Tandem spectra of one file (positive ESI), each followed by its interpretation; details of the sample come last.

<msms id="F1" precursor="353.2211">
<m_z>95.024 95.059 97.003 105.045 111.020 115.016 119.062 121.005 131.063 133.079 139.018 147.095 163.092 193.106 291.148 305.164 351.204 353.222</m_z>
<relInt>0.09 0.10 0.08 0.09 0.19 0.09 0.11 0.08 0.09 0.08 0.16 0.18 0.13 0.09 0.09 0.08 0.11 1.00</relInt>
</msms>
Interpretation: Ion formula probably C20H30N2NaO2+. A better scan would help confirm this. RT 237 s.

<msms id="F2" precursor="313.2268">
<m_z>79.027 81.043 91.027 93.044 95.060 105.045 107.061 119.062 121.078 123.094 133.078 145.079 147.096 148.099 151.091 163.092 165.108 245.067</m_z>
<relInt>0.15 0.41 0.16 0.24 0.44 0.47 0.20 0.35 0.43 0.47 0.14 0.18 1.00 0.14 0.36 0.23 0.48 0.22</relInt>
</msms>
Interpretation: Small ions: 95.060 C5H7N2+, 93.044 C5H5N2+. No formula scored well. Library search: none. RT 237 s.

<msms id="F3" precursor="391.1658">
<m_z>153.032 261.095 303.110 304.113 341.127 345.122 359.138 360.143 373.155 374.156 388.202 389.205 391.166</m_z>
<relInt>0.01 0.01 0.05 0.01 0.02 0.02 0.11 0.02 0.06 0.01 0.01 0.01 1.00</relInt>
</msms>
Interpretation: C23H23N2O4+; most likely C23H22N2O4 as [M+H]+. No structure assigned. RT 239 s.
Annotated peaks: 341.127 C22H17N2O2+ | 345.122 C21H17N2O3+ | 359.138 C22H19N2O3+ | 373.155 C23H21N2O3+ | 391.166 C23H23N2O4+ (precursor)

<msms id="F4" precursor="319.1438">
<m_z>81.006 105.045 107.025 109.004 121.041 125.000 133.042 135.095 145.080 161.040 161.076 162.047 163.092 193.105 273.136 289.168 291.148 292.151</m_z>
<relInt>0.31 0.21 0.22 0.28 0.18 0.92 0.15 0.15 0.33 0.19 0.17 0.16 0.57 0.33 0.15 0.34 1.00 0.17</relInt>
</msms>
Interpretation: Mass differences fit CO to 291.148. Small ions: 105.045 C6H5N2+. No formula scored well. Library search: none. RT 239 s.

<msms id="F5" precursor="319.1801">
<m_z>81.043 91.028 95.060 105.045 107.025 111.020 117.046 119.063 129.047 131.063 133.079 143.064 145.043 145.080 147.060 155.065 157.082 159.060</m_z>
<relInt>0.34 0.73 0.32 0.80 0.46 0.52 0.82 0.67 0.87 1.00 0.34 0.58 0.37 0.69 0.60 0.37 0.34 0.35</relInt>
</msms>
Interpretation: Small ions: 105.045 C6H5N2+, 95.060 C5H7N2+, 91.028 C5H3N2+. No formula scored well. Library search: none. RT 244 s.

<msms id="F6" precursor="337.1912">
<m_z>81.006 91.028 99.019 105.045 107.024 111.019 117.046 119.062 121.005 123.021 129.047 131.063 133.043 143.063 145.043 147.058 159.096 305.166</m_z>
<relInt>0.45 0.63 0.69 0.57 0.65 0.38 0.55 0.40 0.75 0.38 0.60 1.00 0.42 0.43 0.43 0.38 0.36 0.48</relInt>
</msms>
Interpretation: Composition C21H25N2O2+; not identified further. A better scan would help confirm this. Much of the strong signal is not assigned to this ion. RT 244 s.

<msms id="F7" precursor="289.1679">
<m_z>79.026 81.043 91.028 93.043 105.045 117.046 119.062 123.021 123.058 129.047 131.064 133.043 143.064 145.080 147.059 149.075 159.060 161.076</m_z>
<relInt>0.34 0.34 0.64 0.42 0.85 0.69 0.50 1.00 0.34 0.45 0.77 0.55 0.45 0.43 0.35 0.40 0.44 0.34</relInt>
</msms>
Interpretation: Small ions: 105.045 C6H5N2+. No formula scored well. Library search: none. RT 246 s.

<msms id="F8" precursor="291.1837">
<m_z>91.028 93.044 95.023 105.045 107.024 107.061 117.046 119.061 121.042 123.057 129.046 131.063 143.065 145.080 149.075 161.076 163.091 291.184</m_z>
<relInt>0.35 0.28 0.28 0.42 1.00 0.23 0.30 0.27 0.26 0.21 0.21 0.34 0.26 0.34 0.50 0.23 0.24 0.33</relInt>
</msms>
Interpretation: Small ions: 105.045 C6H5N2+, 91.028 C5H3N2+. No formula scored well. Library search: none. RT 248 s.

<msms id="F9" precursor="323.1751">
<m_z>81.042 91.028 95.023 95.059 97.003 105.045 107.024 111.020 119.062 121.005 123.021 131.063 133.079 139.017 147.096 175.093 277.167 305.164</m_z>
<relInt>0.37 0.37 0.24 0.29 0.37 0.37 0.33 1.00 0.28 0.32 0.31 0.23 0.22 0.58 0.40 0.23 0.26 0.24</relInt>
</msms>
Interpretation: Mass differences fit H2O to 305.164. Small ions: 105.045 C6H5N2+, 95.023 C4H3N2O+. No formula scored well. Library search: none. RT 248 s.

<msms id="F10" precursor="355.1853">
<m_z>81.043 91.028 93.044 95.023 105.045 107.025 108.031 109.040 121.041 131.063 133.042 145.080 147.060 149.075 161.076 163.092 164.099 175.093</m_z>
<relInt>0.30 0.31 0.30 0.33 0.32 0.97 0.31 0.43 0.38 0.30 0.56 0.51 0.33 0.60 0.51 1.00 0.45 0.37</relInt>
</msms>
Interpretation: Small ions: 105.045 C6H5N2+, 95.023 C4H3N2O+. No formula scored well. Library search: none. RT 249 s.

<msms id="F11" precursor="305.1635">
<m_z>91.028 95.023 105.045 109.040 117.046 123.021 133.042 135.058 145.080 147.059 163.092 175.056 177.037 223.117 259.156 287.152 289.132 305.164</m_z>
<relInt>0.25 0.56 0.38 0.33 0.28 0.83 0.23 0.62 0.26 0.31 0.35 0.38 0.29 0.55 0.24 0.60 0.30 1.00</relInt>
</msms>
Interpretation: Mass differences fit H2O to 287.152. Small ions: 105.045 C6H5N2+, 95.023 C4H3N2O+. No formula scored well. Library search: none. RT 249 s.

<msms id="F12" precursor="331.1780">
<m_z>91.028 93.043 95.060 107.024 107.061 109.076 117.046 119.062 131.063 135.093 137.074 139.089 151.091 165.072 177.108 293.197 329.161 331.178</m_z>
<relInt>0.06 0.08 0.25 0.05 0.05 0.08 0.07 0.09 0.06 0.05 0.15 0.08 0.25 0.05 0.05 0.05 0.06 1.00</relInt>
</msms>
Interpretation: Small ions: 109.076 C6H9N2+, 95.060 C5H7N2+. No formula scored well. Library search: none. RT 249 s.

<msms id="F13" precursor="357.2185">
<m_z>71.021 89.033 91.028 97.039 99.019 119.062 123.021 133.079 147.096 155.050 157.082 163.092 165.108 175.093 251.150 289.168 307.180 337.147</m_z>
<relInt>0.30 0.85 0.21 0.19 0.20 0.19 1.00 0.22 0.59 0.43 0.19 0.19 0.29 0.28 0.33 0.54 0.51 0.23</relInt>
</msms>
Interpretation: Small ions: 99.019 C3H3N2O2+, 97.039 C4H5N2O+, 91.028 C5H3N2+. No formula scored well. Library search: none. RT 251 s.

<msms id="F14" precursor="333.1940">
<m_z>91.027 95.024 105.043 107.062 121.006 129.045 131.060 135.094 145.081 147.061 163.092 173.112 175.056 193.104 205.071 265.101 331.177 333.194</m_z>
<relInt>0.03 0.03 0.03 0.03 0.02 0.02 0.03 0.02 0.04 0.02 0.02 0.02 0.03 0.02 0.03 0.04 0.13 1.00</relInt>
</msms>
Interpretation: Small ions: 131.060 C8H7N2+, 129.045 C8H5N2+, 95.024 C4H3N2O+. No formula scored well. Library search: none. RT 253 s.

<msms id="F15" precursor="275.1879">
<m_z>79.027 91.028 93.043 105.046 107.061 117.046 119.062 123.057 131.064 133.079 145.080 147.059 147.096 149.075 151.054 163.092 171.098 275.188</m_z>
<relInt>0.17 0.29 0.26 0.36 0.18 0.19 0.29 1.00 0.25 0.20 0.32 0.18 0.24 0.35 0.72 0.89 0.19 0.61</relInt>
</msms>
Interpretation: Small ions: 107.061 C6H7N2+. No formula scored well. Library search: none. RT 253 s.

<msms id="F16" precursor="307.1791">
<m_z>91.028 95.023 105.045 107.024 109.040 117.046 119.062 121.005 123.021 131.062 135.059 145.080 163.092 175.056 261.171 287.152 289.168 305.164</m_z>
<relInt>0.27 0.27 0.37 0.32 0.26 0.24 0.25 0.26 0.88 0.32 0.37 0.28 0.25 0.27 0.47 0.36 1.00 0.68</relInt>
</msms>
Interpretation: Mass differences fit H2O to 289.168. Small ions: 109.040 C5H5N2O+, 105.045 C6H5N2+, 91.028 C5H3N2+. Formula candidates: C18H24N2NaO+, score 0.08. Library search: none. RT 255 s.

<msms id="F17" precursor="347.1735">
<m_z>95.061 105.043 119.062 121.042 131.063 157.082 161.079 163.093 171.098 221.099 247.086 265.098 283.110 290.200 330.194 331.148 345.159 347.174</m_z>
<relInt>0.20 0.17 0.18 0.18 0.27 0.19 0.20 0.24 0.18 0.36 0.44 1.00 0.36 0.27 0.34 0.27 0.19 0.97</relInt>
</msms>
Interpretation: Small ions: 95.061 C5H7N2+. No formula scored well. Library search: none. RT 256 s.

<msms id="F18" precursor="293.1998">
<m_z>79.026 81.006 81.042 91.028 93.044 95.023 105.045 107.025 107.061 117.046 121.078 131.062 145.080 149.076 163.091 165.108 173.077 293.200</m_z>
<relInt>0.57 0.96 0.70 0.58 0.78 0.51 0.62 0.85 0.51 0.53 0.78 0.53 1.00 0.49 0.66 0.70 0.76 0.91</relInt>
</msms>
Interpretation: Small ions: 107.061 C6H7N2+, 105.045 C6H5N2+, 93.044 C5H5N2+. No formula scored well. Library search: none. RT 258 s.

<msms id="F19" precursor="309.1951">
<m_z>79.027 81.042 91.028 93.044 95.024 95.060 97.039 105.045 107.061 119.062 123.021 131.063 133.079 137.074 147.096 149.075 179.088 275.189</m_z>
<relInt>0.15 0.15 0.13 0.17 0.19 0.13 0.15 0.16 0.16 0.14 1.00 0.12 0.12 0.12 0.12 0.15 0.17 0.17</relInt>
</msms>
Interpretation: Small ions: 107.061 C6H7N2+, 97.039 C4H5N2O+, 95.060 C5H7N2+, 95.024 C4H3N2O+, 93.044 C5H5N2+. No formula scored well. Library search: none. RT 258 s.

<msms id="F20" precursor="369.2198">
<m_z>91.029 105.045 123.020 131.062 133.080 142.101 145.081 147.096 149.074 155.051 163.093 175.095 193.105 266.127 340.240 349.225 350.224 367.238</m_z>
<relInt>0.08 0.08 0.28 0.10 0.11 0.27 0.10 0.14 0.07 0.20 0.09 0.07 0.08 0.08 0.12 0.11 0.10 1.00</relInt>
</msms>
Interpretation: Small ions: 105.045 C6H5N2+, 91.029 C5H3N2+. No formula scored well. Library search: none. RT 259 s.

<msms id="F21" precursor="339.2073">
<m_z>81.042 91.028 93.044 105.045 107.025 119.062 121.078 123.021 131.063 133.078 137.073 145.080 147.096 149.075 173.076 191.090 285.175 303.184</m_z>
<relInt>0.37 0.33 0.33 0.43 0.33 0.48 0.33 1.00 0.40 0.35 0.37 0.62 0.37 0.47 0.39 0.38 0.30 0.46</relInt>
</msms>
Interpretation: Ion formula probably C21H27N2O2+. Much of the strong signal is not assigned to this ion. RT 260 s.

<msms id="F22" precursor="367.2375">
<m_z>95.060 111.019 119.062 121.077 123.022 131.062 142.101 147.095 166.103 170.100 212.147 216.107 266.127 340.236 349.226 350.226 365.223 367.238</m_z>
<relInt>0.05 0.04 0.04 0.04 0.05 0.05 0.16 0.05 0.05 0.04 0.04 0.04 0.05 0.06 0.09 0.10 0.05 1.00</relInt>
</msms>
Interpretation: Mass differences fit H2O to 349.226. Small ions: 111.019 C4H3N2O2+, 95.060 C5H7N2+. No formula scored well. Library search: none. RT 260 s.

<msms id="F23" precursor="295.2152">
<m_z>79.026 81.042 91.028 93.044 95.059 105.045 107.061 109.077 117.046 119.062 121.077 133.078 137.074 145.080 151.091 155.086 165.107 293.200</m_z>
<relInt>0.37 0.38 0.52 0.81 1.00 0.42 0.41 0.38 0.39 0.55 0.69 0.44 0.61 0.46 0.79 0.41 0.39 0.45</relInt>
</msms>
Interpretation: Small ions: 109.077 C6H9N2+, 107.061 C6H7N2+, 105.045 C6H5N2+. No formula scored well. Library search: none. RT 262 s.

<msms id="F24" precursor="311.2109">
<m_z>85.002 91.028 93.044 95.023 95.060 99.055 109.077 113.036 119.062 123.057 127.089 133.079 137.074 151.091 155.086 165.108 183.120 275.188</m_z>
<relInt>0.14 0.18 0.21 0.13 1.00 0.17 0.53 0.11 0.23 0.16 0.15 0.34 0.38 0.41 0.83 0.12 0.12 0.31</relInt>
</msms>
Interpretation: Mass differences fit 2 H2O to 275.188. Small ions: 155.086 C12H11+, 109.077 C6H9N2+, 99.055 C4H7N2O+, 95.060 C5H7N2+, 95.023 C4H3N2O+. Formula candidates: C20H27N2O+, score 0.41. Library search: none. RT 263 s.

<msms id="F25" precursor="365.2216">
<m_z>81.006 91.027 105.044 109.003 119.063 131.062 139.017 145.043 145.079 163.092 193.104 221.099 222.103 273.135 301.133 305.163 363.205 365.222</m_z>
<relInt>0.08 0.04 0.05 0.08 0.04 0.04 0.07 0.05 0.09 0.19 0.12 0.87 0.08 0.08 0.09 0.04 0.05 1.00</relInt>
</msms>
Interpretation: Small ions: 105.044 C6H5N2+. Formula candidates: C15H33N4O4S+, score 0.24. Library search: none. RT 266 s.

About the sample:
Species: Cantharellus subalbidus
MS platform: impact HD
This injection: extract: methanol; setting: wild collected, mushroom festival, rural; material: mushroom fruiting body tissue
Data set: Mount Pisgah Mushrooms 2019 Samples
Tags: Mushrooms, Mount Pisgah
MassIVE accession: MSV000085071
